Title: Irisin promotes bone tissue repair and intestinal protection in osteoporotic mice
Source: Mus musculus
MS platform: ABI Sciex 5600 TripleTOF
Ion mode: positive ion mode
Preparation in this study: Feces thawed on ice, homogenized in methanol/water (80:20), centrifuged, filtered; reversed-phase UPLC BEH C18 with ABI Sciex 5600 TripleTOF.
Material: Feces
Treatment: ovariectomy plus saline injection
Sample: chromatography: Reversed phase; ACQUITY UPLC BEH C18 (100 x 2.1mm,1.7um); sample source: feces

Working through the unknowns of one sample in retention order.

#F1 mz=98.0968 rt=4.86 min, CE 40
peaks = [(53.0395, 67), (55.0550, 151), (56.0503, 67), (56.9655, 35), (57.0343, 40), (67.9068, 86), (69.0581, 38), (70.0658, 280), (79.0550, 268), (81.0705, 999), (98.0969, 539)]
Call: Ion C6H12N+, likely [M+H]+ of C6H11N; structure open. The spectrum may be mixed.
Annotated peaks: 98.0969 C6H12N+ (precursor); 81.0705 C6H9+ loss of NH3; 70.0658 C4H8N+ loss of C2H4; 56.0503 C3H6N+ loss of C3H6; 55.0550 C4H7+ loss of C2H5N; 53.0395 C4H5+ loss of C2H7N

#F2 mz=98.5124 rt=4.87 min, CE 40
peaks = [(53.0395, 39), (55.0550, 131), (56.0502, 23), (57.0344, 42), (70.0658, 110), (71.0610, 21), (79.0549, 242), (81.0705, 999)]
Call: No confident match or formula. The spectrum may be mixed.

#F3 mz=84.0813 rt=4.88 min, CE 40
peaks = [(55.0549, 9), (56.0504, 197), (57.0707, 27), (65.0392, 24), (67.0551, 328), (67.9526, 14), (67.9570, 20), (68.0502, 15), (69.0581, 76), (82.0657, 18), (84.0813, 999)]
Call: Ion C5H10N+, likely [M+H]+ of C5H9N; structure open.
Annotated peaks: 84.0813 C5H10N+ (precursor); 68.0502 C4H6N+ loss of CH4; 67.0551 C5H7+ loss of NH3; 57.0707 C4H9+ loss of HCN; 56.0504 C3H6N+ loss of C2H4

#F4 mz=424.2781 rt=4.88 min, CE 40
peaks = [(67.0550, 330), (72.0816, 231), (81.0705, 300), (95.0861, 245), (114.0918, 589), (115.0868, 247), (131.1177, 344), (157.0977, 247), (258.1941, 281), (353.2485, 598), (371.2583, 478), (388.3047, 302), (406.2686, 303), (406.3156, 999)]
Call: Precursor loses H2O to 406.2686. Small ions: 157.0977 C7H13N2O2+, 115.0868 C5H11N2O+, 114.0918 C6H12NO+, 95.0861 C7H11+, 81.0705 C6H9+, 72.0816 C4H10N+, 67.0550 C5H7+. The spectrum may be mixed.

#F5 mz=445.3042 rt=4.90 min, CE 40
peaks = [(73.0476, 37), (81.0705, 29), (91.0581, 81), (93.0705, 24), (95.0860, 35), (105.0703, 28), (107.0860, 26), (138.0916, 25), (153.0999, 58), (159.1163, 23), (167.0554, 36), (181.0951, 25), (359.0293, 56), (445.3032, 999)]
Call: Ion C24H42N2NaO4+, likely [M+Na]+ of C24H42N2O4; structure open. This ion alone may not settle the call.
Annotated peaks: 445.3032 C24H42N2NaO4+ (precursor); 181.0951 C7H14N2NaO2+; 153.0999 C6H14N2NaO+; 138.0916 C8H12NO+; 107.0860 C8H11+; 105.0703 C8H9+; 95.0860 C7H11+; 93.0705 C7H9+; 81.0705 C6H9+

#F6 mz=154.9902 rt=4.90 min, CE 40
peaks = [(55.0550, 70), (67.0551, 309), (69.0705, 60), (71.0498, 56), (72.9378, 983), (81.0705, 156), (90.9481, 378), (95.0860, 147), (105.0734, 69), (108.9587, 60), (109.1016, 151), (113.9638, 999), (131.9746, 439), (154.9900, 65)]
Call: Likely iron adduct ion: FeC4H7N2O+.

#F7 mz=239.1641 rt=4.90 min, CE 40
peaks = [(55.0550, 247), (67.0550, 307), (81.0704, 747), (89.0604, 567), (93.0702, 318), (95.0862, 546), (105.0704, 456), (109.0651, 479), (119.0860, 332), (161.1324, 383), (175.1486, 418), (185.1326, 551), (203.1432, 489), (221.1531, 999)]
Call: Ion C14H23O3+, likely [M+H]+ of C14H22O3; structure open.
Annotated peaks: 203.1432 C14H19O+ loss of 2 H2O; 185.1326 C14H17+ loss of 3 H2O; 175.1486 C13H19+ loss of CH2O2 + H2O; 161.1324 C12H17+ loss of C2H6O3; 119.0860 C9H11+; 109.0651 C7H9O+; 105.0704 C8H9+; 95.0862 C7H11+; 93.0702 C7H9+; 81.0704 C6H9+; 67.0550 C5H7+; 55.0550 C4H7+

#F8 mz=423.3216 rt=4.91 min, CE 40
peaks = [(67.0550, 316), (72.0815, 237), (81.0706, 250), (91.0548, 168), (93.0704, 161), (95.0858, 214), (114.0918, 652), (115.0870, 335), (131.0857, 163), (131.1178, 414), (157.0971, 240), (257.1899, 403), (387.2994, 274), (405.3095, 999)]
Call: Ion C24H43N2O4+, likely [M+H]+ of C24H42N2O4; structure open. A better scan would help confirm this.
Annotated peaks: 157.0971 C7H13N2O2+; 131.1178 C6H15N2O+; 131.0857 C10H11+; 115.0870 C5H11N2O+; 114.0918 C6H12NO+; 95.0858 C7H11+; 93.0704 C7H9+; 91.0548 C7H7+; 81.0706 C6H9+; 72.0815 C4H10N+; 67.0550 C5H7+

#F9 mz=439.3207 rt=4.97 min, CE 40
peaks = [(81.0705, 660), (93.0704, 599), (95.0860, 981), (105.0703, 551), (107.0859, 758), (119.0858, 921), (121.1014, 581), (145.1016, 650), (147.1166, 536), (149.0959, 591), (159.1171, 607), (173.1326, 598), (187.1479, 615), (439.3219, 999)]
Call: Small ions: 173.1326 C13H17+, 159.1171 C12H15+, 147.1166 C11H15+, 145.1016 C11H13+, 121.1014 C9H13+, 119.0858 C9H11+, 107.0859 C8H11+, 105.0703 C8H9+, 95.0860 C7H11+, 93.0704 C7H9+, 81.0705 C6H9+.

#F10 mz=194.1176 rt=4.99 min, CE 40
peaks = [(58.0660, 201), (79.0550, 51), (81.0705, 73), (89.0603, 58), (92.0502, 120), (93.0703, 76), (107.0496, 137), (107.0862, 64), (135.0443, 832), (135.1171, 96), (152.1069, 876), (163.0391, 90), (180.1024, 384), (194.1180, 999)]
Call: Best ion formula, uncertain: C11H16NO2+.
Annotated peaks: 194.1180 C11H16NO2+ (precursor); 180.1024 C10H14NO2+ loss of CH2; 152.1069 C9H14NO+ loss of C2H2O; 135.1171 C10H15+ loss of CHNO2; 135.0443 C8H7O2+ loss of C3H9N; 107.0862 C8H11+ loss of C3H5NO2; 107.0496 C7H7O+ loss of C4H9NO; 93.0703 C7H9+; 92.0502 C6H6N+; 81.0705 C6H9+; 79.0550 C6H7+; 58.0660 C3H8N+

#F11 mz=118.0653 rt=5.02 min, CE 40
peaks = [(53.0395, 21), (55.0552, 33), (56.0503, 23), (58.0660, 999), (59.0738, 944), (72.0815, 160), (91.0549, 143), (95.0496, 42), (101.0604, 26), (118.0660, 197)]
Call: Composition C8H8N+; not identified further. The spectrum may be mixed.

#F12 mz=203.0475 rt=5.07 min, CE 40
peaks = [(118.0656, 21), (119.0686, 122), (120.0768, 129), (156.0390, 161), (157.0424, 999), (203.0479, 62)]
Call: Likely iron adduct ion: FeC6H15N2O2+.

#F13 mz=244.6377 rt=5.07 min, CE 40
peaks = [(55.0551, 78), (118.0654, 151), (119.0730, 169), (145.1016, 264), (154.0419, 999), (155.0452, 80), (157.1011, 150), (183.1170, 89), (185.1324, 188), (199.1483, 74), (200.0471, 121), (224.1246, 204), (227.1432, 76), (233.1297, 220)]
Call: Not annotated. The spectrum may be mixed.

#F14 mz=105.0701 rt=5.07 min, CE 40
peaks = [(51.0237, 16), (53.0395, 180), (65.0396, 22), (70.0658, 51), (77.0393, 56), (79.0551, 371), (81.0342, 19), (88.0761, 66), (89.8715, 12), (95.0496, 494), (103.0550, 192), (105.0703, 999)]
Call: Precursor loses C2H4 to 77.0393. Small ions: 103.0550 C8H7+, 79.0551 C6H7+, 77.0393 C6H5+, 53.0395 C4H5+.

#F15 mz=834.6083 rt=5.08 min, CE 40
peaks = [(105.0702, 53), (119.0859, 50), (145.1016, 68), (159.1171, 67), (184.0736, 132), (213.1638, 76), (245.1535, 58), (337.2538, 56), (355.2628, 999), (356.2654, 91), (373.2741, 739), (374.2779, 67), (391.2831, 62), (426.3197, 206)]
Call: [2M+NH4]+ of C24H40O5; best candidate, uncertain: cholic acid, CC(CCC(=O)O)C1CCC2C3C(O)CC4CC(O)CCC4(C)C3CC(O)C12C. This ion alone may not settle the call.
Annotated peaks: 373.2741 C24H37O3+; 355.2628 C24H35O2+; 337.2538 C24H33O+; 245.1535 C16H21O2+; 213.1638 C16H21+; 184.0736 C9H12O4+•; 159.1171 C12H15+; 145.1016 C11H13+; 119.0859 C9H11+; 105.0702 C8H9+

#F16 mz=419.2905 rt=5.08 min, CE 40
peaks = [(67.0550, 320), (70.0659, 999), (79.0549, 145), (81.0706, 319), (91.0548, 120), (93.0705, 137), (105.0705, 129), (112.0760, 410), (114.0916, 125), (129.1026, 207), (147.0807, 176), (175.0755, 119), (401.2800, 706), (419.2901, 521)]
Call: Composition C24H39N2O4+; not identified further. A better scan would help confirm this.
Annotated peaks: 419.2901 C24H39N2O4+ (precursor); 401.2800 C24H37N2O3+ loss of H2O; 175.0755 C11H11O2+; 147.0807 C10H11O+; 129.1026 C6H13N2O+; 114.0916 C6H12NO+; 112.0760 C6H10NO+; 105.0705 C8H9+; 93.0705 C7H9+; 91.0548 C7H7+; 81.0706 C6H9+; 79.0549 C6H7+; 70.0659 C4H8N+; 67.0550 C5H7+

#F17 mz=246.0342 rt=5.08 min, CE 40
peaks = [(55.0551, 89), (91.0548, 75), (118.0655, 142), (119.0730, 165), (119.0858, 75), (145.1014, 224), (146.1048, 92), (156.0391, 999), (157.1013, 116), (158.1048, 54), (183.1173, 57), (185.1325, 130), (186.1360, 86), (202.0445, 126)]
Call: Best ion formula, uncertain: C10H11ClNO4+. The selected precursor is its M+2 isotope peak.

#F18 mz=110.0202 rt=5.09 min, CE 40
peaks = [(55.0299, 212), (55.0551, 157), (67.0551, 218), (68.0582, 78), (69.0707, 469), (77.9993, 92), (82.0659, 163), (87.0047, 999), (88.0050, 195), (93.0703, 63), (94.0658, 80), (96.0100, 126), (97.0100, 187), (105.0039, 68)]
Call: No confident match or formula.

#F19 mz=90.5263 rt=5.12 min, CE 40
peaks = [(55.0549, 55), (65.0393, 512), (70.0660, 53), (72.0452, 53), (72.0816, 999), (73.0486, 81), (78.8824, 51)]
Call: No confident match or formula. The spectrum may be mixed.

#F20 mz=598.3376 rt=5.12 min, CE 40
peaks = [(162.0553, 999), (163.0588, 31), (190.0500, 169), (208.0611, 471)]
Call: Ranked ion formulas (unconfirmed): C34H48NO8+ (score 0.81, explains 88%). If C34H48NO8+: peaks explained: 208.0611 C10H10NO4+, 190.0500 C10H8NO3+, 162.0553 C9H8NO2+.

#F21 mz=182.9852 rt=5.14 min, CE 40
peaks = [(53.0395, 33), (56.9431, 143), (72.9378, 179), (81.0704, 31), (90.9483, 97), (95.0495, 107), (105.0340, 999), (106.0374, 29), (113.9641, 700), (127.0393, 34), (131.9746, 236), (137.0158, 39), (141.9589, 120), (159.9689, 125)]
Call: Reads as inorganic or metal-containing ion. The spectrum may be mixed.

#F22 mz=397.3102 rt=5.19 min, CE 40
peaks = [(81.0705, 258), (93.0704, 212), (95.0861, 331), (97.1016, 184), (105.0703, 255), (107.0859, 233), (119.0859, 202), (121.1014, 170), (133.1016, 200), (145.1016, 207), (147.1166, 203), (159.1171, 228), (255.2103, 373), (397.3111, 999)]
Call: Composition C27H41O2+; not identified further. Class: Steroids and steroid derivatives.
Annotated peaks: 397.3111 C27H41O2+ (precursor); 159.1171 C12H15+; 147.1166 C11H15+; 145.1016 C11H13+; 133.1016 C10H13+; 121.1014 C9H13+; 119.0859 C9H11+; 107.0859 C8H11+; 105.0703 C8H9+; 97.1016 C7H13+; 95.0861 C7H11+; 93.0704 C7H9+; 81.0705 C6H9+

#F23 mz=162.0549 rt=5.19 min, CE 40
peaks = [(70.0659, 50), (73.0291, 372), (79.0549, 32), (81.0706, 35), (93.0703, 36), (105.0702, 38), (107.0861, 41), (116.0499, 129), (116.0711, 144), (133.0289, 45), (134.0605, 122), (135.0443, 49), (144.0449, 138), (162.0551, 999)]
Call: Ion C9H8NO2+, likely [M+H]+ of C9H7NO2; structure open.
Annotated peaks: 162.0551 C9H8NO2+ (precursor); 144.0449 C9H6NO+ loss of H2O; 135.0443 C8H7O2+ loss of HCN; 134.0605 C8H8NO+ loss of CO; 133.0289 C8H5O2+ loss of CH3N; 116.0499 C8H6N+ loss of CH2O2; 79.0549 C6H7+ loss of C3HNO2; 73.0291 C3H5O2+ loss of C6H3N

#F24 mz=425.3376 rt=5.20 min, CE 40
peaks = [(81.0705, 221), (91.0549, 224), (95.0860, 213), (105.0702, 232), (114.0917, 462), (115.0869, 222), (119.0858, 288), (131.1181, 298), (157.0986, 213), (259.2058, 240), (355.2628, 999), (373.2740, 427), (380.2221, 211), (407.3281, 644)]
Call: Best ion formula, uncertain: C24H45N2O4+.
Annotated peaks: 407.3281 C24H43N2O3+ loss of H2O; 157.0986 C7H13N2O2+; 131.1181 C6H15N2O+; 119.0858 C9H11+; 115.0869 C5H11N2O+; 114.0917 C6H12NO+; 105.0702 C8H9+; 95.0860 C7H11+; 91.0549 C7H7+; 81.0705 C6H9+

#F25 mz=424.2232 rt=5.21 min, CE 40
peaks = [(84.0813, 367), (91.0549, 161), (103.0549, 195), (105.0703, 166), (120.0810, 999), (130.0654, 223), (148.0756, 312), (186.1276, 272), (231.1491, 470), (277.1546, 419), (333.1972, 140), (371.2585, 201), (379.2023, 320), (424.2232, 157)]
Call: Ion C24H30N3O4+, likely [M+H]+ of C24H29N3O4; structure open.
Annotated peaks: 424.2232 C24H30N3O4+ (precursor); 379.2023 C23H27N2O3+ loss of CH3NO; 333.1972 C22H25N2O+ loss of C2H5NO3; 277.1546 C15H21N2O3+; 231.1491 C14H19N2O+; 186.1276 C13H16N+; 148.0756 C9H10NO+; 130.0654 C9H8N+; 120.0810 C8H10N+; 105.0703 C8H9+; 103.0549 C8H7+; 91.0549 C7H7+; 84.0813 C5H10N+

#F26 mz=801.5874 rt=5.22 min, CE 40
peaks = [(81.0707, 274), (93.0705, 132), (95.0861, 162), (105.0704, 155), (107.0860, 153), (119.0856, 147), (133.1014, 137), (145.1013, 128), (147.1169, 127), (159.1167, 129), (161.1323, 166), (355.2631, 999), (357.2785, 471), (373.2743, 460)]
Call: Small ions: 161.1323 C12H17+, 159.1167 C12H15+, 147.1169 C11H15+, 145.1013 C11H13+, 133.1014 C10H13+, 119.0856 C9H11+, 107.0860 C8H11+, 105.0704 C8H9+, 95.0861 C7H11+, 93.0705 C7H9+, 81.0707 C6H9+.

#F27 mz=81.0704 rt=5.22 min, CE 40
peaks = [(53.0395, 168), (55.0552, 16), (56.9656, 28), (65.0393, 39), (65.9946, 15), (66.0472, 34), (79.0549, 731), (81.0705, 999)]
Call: Composition C6H9+; not identified further.

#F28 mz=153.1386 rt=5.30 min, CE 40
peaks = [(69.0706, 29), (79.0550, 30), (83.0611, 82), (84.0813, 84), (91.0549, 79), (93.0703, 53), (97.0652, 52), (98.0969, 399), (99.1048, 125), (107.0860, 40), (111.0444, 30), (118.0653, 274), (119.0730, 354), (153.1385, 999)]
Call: Best ion formula, uncertain: C9H17N2+. The call may need more than this one scan.
Annotated peaks: 153.1385 C9H17N2+ (precursor); 107.0860 C8H11+ loss of CH6N2; 98.0969 C6H12N+ loss of C3H5N; 93.0703 C7H9+ loss of C2H8N2; 84.0813 C5H10N+ loss of C4H7N; 83.0611 C4H7N2+ loss of C5H10; 79.0550 C6H7+ loss of C3H10N2; 69.0706 C5H9+ loss of C4H8N2

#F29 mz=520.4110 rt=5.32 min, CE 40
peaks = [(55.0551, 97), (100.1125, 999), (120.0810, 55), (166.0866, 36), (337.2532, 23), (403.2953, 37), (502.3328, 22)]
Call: Ranked ion formulas (unconfirmed): C30H54N3O4+ (score 0.83, explains 88%). The first would be C30H53N3O4 as [M+H]+. If C30H54N3O4+: peaks explained: 120.0810 C8H10N+, 100.1125 C6H14N+, 55.0551 C4H7+.
